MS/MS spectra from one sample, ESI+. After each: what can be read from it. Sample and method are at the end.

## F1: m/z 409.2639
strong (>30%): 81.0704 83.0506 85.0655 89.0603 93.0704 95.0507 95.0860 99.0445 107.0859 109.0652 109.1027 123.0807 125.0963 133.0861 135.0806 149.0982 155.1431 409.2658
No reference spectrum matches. No formula scored well. Low-mass fragments fit 155.1431 C10H19O+, 135.0806 C9H11O+, 133.0861 C6H13O3+, 125.0963 C8H13O+, 123.0807 C8H11O+, 109.0652 C7H9O+, 107.0859 C8H11+, 99.0445 C5H7O2+, 95.0860 C7H11+, 93.0704 C7H9+, 89.0603 C4H9O2+, 85.0655 C5H9O+, 81.0704 C6H9+. Often a marker: 133.0861 (polyethylene glycol unit), 89.0603 (polyethylene glycol unit); isomers are possible. RT 236 s.

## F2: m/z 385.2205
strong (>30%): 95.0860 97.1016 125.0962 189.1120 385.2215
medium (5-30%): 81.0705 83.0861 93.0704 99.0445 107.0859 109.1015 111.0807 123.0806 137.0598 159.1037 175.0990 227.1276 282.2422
Ion formula probably C20H33O7+. Another ion of the same compound would help confirm this. RT 240 s.
Annotated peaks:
81.0705 C6H9+
83.0861 C6H11+
93.0704 C7H9+
95.0860 C7H11+
97.1016 C7H13+
99.0445 C5H7O2+
107.0859 C8H11+
109.1015 C8H13+
111.0807 C7H11O+
123.0806 C8H11O+
125.0962 C8H13O+
137.0598 C8H9O2+
189.1120 C9H17O4+
227.1276 C12H19O4+
385.2215 precursor

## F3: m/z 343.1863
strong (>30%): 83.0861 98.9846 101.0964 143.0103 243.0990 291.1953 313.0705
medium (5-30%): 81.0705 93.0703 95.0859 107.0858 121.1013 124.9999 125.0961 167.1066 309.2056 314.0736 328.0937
Ion formula probably C14H32O7P+. Another ion of the same compound would help confirm this. RT 248 s.
Annotated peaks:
81.0705 C6H9+
83.0861 C6H11+
93.0703 C7H9+
95.0859 C7H11+
98.9846 H4O4P+
101.0964 C6H13O+
107.0858 C8H11+
121.1013 C9H13+
124.9999 C2H6O4P+
125.0961 C8H13O+
143.0103 C2H8O5P+
167.1066 C10H15O2+
243.0990 C8H20O6P+

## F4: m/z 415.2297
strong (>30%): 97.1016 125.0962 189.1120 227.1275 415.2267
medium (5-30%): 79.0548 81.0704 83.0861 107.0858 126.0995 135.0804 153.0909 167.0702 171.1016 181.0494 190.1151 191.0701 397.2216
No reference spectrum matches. Tentative formulas, best first: C19H36NaO8+ (87% of fragment height). Top candidate: [M+Na]+ of C19H36O8. If C19H36NaO8+: main product ions: 227.1275 C12H19O4+, 191.0701 C11H11O3+, 189.1120 C9H17O4+, 181.0494 C9H9O4+, 171.1016 C9H15O3+, 167.0702 C9H11O3+, 153.0909 C9H13O2+, 135.0804 C9H11O+, 125.0962 C8H13O+, 107.0858 C8H11+, 97.1016 C7H13+, 83.0861 C6H11+, 81.0704 C6H9+, 79.0548 C6H7+. RT 237 s.

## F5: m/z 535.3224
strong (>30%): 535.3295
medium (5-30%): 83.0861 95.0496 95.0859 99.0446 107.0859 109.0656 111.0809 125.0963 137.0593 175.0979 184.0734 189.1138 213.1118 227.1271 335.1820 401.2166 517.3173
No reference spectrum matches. No formula scored well. Low-mass fragments fit 125.0963 C8H13O+, 111.0809 C7H11O+, 107.0859 C8H11+, 99.0446 C5H7O2+, 95.0859 C7H11+, 95.0496 C6H7O+, 83.0861 C6H11+. RT 244 s.

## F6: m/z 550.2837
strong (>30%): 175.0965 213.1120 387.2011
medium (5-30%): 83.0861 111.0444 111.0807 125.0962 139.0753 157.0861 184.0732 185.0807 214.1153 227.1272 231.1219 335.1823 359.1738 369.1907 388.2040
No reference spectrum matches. No formula scored well. Low-mass fragments fit 157.0861 C8H13O3+, 125.0962 C8H13O+, 111.0807 C7H11O+, 111.0444 C6H7O2+, 83.0861 C6H11+. RT 244 s.

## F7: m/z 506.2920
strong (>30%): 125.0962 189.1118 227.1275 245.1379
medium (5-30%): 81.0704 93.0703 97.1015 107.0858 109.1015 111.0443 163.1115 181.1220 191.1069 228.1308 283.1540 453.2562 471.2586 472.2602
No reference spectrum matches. Tentative formulas, best first: C28H44NO5S+ (92% of fragment height). Low-mass fragments fit 163.1115 C11H15O+, 125.0962 C8H13O+, 111.0443 C6H7O2+, 109.1015 C8H13+, 107.0858 C8H11+, 97.1015 C7H13+, 93.0703 C7H9+, 81.0704 C6H9+. RT 250 s.

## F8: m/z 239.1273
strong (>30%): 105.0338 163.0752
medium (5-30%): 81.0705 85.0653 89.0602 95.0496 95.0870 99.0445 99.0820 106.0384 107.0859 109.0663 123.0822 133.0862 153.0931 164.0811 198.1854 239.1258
Likely formula C13H18O4 ([M+H]+, ion C13H19O4+). This scan alone may not settle the call. RT 241 s.
Annotated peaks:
81.0705 C6H9+
85.0653 C5H9O+
89.0602 C4H9O2+
95.0496 C6H7O+
99.0445 C5H7O2+
105.0338 C7H5O+
107.0859 C8H11+
133.0862 C6H13O3+
163.0752 C10H11O2+ loss of C3H8O2
239.1258 precursor

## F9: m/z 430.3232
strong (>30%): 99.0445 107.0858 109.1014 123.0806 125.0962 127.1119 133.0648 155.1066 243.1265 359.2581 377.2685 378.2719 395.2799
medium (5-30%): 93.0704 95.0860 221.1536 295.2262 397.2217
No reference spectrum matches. No formula scored well. Low-mass fragments fit 155.1066 C9H15O2+, 127.1119 C8H15O+, 125.0962 C8H13O+, 123.0806 C8H11O+, 109.1014 C8H13+, 107.0858 C8H11+, 99.0445 C5H7O2+, 95.0860 C7H11+, 93.0704 C7H9+. RT 247 s.

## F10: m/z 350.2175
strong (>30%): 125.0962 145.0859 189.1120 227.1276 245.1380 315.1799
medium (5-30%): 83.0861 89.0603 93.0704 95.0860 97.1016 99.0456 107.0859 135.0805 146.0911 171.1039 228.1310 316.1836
Ion formula probably C16H32NO7+. RT 236 s.
Annotated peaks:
83.0861 C6H11+
89.0603 C4H9O2+
93.0704 C7H9+
95.0860 C7H11+
97.1016 C7H13+
107.0859 C8H11+
125.0962 C8H13O+
135.0805 C9H11O+
145.0859 C7H13O3+
171.1039 C12H13N+•
189.1120 C9H17O4+
245.1380 C12H21O5+
315.1799 C16H27O6+ loss of H2O + NH3

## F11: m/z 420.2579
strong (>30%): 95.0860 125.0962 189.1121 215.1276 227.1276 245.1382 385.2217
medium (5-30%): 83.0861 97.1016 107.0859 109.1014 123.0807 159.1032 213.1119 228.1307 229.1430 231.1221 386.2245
Ion formula probably C20H38NO8+. RT 237 s.
Annotated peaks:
83.0861 C6H11+
95.0860 C7H11+
97.1016 C7H13+
107.0859 C8H11+
109.1014 C8H13+
123.0807 C8H11O+
125.0962 C8H13O+
189.1121 C9H17O4+
213.1119 C11H17O4+
215.1276 C11H19O4+
227.1276 C12H19O4+
229.1430 C12H21O4+
231.1221 C11H19O5+
245.1382 C12H21O5+
385.2217 C20H33O7+ loss of H2O + NH3

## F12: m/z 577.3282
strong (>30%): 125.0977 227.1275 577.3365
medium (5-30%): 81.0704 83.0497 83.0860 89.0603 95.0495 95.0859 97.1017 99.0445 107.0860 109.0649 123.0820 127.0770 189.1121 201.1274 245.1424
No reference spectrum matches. No formula scored well. Low-mass fragments fit 109.0649 C7H9O+, 107.0860 C8H11+, 99.0445 C5H7O2+, 97.1017 C7H13+, 95.0859 C7H11+, 95.0495 C6H7O+, 89.0603 C4H9O2+, 83.0860 C6H11+, 83.0497 C5H7O+, 81.0704 C6H9+. Often a marker: 89.0603 (polyethylene glycol unit); isomers are possible. RT 248 s.

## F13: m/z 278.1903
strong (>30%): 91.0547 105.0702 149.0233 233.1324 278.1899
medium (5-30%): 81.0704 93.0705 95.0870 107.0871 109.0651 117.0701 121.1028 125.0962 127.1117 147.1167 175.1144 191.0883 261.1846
The ion is C20H24N+. This scan alone may not settle the call. RT 248 s.

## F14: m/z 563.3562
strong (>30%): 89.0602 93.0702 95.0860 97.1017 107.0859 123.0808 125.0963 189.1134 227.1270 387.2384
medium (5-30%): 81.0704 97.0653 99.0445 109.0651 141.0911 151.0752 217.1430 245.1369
Ion formula probably C30H52NaO8+. Another ion of the same compound would help confirm this. RT 250 s.
Annotated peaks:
81.0704 C6H9+
93.0702 C7H9+
95.0860 C7H11+
97.0653 C6H9O+
97.1017 C7H13+
99.0445 C5H7O2+
107.0859 C8H11+
109.0651 C7H9O+
123.0808 C8H11O+
125.0963 C8H13O+
141.0911 C8H13O2+
151.0752 C9H11O2+
217.1430 C11H21O4+
227.1270 C12H19O4+
245.1369 C10H22NaO5+
387.2384 C20H35O7+

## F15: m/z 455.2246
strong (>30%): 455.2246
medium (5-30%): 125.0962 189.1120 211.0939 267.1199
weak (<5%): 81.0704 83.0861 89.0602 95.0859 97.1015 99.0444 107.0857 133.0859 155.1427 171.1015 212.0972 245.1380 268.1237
Ion formula probably C21H36NaO9+. RT 240 s.
Annotated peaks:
81.0704 C6H9+
83.0861 C6H11+
89.0602 C4H9O2+
95.0859 C7H11+
97.1015 C7H13+
99.0444 C5H7O2+
107.0857 C8H11+
125.0962 C8H13O+
133.0859 C6H13O3+
155.1427 C10H19O+
171.1015 C9H15O3+
189.1120 C9H17O4+
211.0939 C9H16NaO4+
245.1380 C12H21O5+
267.1199 C12H20NaO5+
455.2246 precursor

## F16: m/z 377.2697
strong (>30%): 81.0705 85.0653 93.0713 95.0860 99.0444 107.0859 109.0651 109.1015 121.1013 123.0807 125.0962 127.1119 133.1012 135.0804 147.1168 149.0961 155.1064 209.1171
Ion formula probably C23H37O4+. This scan alone may not settle the call. RT 247 s.
Annotated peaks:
81.0705 C6H9+
85.0653 C5H9O+
95.0860 C7H11+
99.0444 C5H7O2+
107.0859 C8H11+
109.0651 C7H9O+
109.1015 C8H13+
121.1013 C9H13+
123.0807 C8H11O+
125.0962 C8H13O+
127.1119 C8H15O+
133.1012 C10H13+
135.0804 C9H11O+
147.1168 C11H15+
149.0961 C10H13O+
155.1064 C9H15O2+
209.1171 C12H17O3+

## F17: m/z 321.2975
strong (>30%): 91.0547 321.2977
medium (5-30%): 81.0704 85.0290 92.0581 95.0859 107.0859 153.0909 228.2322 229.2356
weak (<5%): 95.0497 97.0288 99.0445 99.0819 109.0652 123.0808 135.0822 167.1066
Ion formula probably C21H38NO+. The selected precursor is its M+1 isotope peak. RT 244 s.

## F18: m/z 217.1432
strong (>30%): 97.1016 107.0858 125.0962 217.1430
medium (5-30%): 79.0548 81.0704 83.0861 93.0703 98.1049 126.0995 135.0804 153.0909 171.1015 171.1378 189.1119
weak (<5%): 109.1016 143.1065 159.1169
Tentatively azelaic acid monoethyl ester, CCOC(=O)CCCCCCCC(=O)O (C11H20O4, [M+H]+). RT 241 s.
Annotated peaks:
79.0548 C6H7+
81.0704 C6H9+
83.0861 C6H11+
93.0703 C7H9+
97.1016 C7H13+
107.0858 C8H11+
125.0962 C8H13O+ loss of C3H8O3
135.0804 C9H11O+ loss of C2H10O3
143.1065 C8H15O2+ loss of C3H6O2
153.0909 C9H13O2+ loss of C2H8O2
171.1015 C9H15O3+ loss of C2H6O
171.1378 C10H19O2+ loss of CH2O2
189.1119 C9H17O4+ loss of C2H4
217.1430 precursor
Possible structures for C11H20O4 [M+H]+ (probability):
azelaic acid monoethyl ester, CCOC(=O)CCCCCCCC(=O)O, p=0.55
Undecanedioic acid, O=C(O)CCCCCCCCCC(=O)O, p=0.03
not listed, p=0.42

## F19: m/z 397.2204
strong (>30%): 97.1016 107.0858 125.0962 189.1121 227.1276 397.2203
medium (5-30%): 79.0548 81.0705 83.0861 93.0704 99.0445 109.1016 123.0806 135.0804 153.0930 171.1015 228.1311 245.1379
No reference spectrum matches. No formula scored well. Low-mass fragments fit 171.1015 C9H15O3+, 135.0804 C9H11O+, 125.0962 C8H13O+, 123.0806 C8H11O+, 109.1016 C8H13+, 107.0858 C8H11+, 99.0445 C5H7O2+, 97.1016 C7H13+, 93.0704 C7H9+, 83.0861 C6H11+, 81.0705 C6H9+, 79.0548 C6H7+. RT 244 s.

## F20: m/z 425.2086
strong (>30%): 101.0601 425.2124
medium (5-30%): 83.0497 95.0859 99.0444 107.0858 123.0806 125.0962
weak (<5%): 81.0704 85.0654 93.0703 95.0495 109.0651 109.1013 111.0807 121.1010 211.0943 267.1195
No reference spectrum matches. Tentative formulas, best first: C22H34O6P+ (92% of fragment height); C27H30NaO3+ (92% of fragment height). Top candidate: [M+H]+ of C22H33O6P. If C22H34O6P+: main product ions: 125.0962 C8H13O+, 123.0806 C8H11O+, 109.1013 C8H13+, 109.0651 C7H9O+, 107.0858 C8H11+, 101.0601 C5H9O2+, 99.0444 C5H7O2+, 95.0859 C7H11+, 95.0495 C6H7O+, 93.0703 C7H9+, 83.0497 C5H7O+, 81.0704 C6H9+. RT 243 s.

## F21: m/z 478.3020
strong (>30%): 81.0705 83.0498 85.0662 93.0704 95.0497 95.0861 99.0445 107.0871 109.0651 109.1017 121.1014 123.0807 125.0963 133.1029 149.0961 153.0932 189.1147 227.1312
Ion formula probably C23H44NO9+. RT 241 s.
Annotated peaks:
81.0705 C6H9+
83.0498 C5H7O+
93.0704 C7H9+
95.0497 C6H7O+
95.0861 C7H11+
99.0445 C5H7O2+
109.0651 C7H9O+
109.1017 C8H13+
121.1014 C9H13+
123.0807 C8H11O+
125.0963 C8H13O+
149.0961 C10H13O+
189.1147 C12H15NO+•
227.1312 C15H17NO+•

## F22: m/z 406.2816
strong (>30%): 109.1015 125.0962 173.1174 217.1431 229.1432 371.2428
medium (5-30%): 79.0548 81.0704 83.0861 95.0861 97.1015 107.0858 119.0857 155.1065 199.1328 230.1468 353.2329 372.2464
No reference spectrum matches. No formula scored well. Low-mass fragments fit 173.1174 C9H17O3+, 155.1065 C9H15O2+, 125.0962 C8H13O+, 119.0857 C9H11+, 109.1015 C8H13+, 107.0858 C8H11+, 97.1015 C7H13+, 95.0861 C7H11+, 83.0861 C6H11+, 81.0704 C6H9+, 79.0548 C6H7+. RT 249 s.

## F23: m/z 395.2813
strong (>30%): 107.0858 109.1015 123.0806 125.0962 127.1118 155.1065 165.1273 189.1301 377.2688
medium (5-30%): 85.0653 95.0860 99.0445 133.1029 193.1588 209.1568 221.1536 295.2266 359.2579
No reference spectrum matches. No formula scored well. Low-mass fragments fit 165.1273 C11H17O+, 155.1065 C9H15O2+, 127.1118 C8H15O+, 125.0962 C8H13O+, 123.0806 C8H11O+, 109.1015 C8H13+, 107.0858 C8H11+, 99.0445 C5H7O2+, 95.0860 C7H11+, 85.0653 C5H9O+. RT 246 s.

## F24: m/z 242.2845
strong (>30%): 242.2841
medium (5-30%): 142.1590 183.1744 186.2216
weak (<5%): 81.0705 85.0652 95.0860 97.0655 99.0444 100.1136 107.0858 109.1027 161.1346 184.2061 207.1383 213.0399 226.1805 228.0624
Likely Tetrabutylammonium, CCCC[N+](CCCC)(CCCC)CCCC (C16H36N, [M]+). RT 238 s.

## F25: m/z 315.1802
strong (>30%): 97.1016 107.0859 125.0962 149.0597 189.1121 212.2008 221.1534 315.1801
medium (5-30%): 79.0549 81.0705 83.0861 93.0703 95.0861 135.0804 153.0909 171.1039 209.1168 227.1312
Likely formula C16H26O6 ([M+H]+, ion C16H27O6+). This scan alone may not settle the call. RT 236 s.
Annotated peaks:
79.0549 C6H7+
81.0705 C6H9+
83.0861 C6H11+
93.0703 C7H9+
95.0861 C7H11+
97.1016 C7H13+
107.0859 C8H11+
125.0962 C8H13O+
135.0804 C9H11O+
149.0597 C9H9O2+
153.0909 C9H13O2+
189.1121 C9H17O4+
209.1168 C12H17O3+
221.1534 C14H21O2+ loss of C2H6O4
315.1801 precursor

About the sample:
Listed for the study as a whole: Homo sapiens, environmental samples
Mass spectrometer: Orbitrap (Q-Exactive)
Preparation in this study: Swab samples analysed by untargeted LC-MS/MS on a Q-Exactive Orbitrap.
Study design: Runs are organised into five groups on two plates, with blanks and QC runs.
Material: swab
